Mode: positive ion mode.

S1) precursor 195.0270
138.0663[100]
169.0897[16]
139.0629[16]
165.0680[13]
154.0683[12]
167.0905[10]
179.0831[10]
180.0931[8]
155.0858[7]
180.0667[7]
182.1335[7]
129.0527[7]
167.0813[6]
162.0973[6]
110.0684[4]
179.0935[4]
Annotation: No formula scored well. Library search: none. Observed at 6.7 min.

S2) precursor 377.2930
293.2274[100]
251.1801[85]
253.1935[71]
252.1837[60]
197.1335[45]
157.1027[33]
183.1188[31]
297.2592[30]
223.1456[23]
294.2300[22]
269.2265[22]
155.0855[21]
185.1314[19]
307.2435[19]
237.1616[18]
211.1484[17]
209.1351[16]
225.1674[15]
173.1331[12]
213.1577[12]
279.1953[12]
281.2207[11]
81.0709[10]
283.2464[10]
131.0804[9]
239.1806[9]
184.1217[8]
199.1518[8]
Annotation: Low-mass fragments fit 173.1331 C13H17+, 155.0855 C12H11+. No formula scored well. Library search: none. Observed at 6.8 min.

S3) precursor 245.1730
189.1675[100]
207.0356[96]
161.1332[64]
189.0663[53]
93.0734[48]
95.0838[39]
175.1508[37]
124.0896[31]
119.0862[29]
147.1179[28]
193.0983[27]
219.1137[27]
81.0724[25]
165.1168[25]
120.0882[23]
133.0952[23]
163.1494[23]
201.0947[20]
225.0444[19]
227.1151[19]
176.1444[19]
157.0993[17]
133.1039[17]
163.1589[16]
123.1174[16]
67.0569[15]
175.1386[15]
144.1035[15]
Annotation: No formula scored well. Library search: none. Observed at 6.7 min.

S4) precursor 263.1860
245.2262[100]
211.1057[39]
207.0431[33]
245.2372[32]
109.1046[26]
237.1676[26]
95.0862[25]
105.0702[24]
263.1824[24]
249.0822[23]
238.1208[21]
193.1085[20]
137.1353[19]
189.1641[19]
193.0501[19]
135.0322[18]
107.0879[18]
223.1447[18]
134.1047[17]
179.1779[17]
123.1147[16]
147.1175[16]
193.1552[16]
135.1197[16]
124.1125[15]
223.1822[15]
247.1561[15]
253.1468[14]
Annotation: Ion formula probably C13H27O5+. This scan alone may not settle the call. Observed at 6.7 min.

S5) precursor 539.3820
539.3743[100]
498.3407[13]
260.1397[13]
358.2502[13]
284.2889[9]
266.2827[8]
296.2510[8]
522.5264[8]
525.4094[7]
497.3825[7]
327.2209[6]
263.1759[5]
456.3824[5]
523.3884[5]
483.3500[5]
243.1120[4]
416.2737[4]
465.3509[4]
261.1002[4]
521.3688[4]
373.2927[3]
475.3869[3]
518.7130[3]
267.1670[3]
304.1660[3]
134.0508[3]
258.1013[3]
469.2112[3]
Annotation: Formula candidates: C28H51N4O6+ 0.12. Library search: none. Observed at 6.7 min.

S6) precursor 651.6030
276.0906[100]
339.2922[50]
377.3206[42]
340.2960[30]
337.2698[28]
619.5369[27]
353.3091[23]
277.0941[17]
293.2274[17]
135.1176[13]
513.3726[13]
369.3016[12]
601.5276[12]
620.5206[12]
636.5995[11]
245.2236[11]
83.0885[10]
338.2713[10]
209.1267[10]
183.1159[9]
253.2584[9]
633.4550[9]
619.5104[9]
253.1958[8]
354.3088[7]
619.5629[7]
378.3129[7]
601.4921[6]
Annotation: Low-mass fragments fit 135.1176 C10H15+. No formula scored well. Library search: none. Observed at 6.7 min.

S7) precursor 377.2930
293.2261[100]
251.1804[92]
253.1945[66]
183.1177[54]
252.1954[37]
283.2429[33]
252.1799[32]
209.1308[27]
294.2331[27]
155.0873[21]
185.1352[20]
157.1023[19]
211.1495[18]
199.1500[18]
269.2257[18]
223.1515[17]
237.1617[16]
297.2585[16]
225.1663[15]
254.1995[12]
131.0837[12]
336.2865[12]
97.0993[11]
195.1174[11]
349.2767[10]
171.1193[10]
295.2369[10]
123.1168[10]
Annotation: Low-mass fragments fit 123.1168 C9H15+. No formula scored well. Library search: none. Observed at 6.8 min.

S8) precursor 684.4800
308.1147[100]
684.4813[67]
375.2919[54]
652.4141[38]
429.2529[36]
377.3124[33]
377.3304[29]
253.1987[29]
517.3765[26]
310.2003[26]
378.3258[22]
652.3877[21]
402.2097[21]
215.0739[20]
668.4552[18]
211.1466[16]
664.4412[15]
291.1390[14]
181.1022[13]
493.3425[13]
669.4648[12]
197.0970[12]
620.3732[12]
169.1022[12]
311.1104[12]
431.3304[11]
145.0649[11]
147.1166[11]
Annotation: Low-mass fragments fit 169.1022 C13H13+, 147.1166 C11H15+. No formula scored well. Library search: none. Observed at 6.7 min.

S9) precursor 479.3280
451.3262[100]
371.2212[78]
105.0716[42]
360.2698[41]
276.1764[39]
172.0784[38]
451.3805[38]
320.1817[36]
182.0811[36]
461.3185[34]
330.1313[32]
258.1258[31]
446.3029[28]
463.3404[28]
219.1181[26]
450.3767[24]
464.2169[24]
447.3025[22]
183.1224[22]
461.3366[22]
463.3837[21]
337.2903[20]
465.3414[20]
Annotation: Neutral losses: H2O to 461.3185, CH4O to 447.3025. No formula scored well. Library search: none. Observed at 6.7 min.

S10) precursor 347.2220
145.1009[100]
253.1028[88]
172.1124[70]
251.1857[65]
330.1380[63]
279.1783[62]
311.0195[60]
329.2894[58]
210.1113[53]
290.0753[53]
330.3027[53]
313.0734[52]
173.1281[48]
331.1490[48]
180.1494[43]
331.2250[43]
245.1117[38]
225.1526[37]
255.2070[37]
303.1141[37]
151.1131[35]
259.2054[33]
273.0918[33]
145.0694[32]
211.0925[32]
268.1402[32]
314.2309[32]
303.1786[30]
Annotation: Ion formula probably C21H31O4+. Some main peaks are unassigned, so the spectrum may be mixed. Observed at 6.8 min.

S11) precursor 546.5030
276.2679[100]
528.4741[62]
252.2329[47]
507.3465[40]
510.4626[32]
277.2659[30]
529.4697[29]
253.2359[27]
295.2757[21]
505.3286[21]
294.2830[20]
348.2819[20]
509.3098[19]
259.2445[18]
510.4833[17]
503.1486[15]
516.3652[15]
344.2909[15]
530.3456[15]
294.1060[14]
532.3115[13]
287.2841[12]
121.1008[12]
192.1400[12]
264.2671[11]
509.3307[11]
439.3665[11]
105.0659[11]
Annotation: Neutral losses: 2 H2O to 510.4833. Low-mass fragments fit 121.1008 C9H13+, 105.0659 C3H9N2O2+. No formula scored well. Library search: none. Observed at 6.7 min.

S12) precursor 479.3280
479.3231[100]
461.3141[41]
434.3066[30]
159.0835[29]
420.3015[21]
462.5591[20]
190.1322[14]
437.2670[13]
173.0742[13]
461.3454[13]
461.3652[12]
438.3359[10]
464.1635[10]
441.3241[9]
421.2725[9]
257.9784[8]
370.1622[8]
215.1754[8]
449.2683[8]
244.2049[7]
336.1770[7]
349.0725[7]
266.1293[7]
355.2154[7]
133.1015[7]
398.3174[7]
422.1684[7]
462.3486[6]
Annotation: Neutral losses: CH3NO to 434.3066. Low-mass fragments fit 133.1015 C10H13+. No formula scored well. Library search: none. Observed at 6.7 min.

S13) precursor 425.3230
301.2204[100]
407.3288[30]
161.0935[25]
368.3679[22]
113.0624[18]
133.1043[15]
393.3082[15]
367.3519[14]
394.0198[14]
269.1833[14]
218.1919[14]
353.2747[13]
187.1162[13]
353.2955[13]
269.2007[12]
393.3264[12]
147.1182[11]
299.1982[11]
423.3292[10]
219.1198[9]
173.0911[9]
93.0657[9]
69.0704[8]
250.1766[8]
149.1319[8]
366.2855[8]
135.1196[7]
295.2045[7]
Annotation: Low-mass fragments fit 69.0704 C5H9+. No formula scored well. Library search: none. Observed at 6.8 min.

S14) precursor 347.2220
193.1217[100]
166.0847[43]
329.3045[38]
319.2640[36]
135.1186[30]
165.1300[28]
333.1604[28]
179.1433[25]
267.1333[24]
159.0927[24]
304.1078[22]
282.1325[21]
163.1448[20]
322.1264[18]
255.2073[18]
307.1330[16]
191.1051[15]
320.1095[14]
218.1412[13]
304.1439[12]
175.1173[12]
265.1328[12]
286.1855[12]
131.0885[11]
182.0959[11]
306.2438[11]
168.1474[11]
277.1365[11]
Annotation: Ion formula probably C21H31O4+. Some main peaks are unassigned, so the spectrum may be mixed. Observed at 6.8 min.

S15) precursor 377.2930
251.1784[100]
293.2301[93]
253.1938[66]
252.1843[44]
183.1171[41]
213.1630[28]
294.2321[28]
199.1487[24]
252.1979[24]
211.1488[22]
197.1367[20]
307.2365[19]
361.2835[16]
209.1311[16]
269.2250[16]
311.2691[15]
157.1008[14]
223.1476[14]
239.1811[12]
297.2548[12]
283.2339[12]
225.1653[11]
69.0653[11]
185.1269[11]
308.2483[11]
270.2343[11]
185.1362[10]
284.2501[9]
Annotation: Low-mass fragments fit 157.1008 C12H13+. No formula scored well. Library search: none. Observed at 6.8 min.

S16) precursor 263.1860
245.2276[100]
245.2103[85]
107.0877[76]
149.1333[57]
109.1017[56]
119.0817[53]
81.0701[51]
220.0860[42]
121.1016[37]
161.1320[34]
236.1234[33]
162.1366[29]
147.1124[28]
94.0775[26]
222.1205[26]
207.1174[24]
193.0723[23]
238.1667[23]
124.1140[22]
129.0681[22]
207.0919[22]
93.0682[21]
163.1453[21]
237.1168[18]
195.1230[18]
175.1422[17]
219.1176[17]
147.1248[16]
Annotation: Ion formula probably C13H27O5+. Observed at 6.7 min.

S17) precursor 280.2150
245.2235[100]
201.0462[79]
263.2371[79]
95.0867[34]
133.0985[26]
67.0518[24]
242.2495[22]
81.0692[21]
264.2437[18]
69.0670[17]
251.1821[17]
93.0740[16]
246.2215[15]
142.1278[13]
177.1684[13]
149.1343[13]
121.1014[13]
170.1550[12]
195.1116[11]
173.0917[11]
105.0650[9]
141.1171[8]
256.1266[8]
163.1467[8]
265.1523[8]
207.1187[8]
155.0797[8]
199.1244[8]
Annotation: No formula scored well. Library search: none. Observed at 6.7 min.

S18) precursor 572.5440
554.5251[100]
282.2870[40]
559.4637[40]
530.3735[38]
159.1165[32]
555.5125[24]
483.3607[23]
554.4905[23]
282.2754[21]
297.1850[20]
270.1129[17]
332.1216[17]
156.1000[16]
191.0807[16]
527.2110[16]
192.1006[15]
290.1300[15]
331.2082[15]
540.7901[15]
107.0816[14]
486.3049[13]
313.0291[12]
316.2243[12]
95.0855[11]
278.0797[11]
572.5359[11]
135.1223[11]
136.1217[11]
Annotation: Low-mass fragments fit 159.1165 C12H15+, 107.0816 C3H11N2O2+, 95.0855 C7H11+. No formula scored well. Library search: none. Observed at 6.7 min.

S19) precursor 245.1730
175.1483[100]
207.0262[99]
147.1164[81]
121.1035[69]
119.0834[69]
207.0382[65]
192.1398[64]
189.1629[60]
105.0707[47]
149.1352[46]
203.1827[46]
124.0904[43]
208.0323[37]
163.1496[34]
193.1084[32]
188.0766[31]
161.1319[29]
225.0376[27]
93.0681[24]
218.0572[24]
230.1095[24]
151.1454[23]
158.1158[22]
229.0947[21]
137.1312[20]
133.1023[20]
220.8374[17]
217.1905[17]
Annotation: No formula scored well. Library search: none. Observed at 6.6 min.

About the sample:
Sample origin: Lecanicillium psalliotae
Acquired on: Xevo TQ MS
Study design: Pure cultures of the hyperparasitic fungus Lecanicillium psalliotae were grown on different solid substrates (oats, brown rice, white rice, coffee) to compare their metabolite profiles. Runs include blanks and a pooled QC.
Medium: coffee
Strain: H35
Project: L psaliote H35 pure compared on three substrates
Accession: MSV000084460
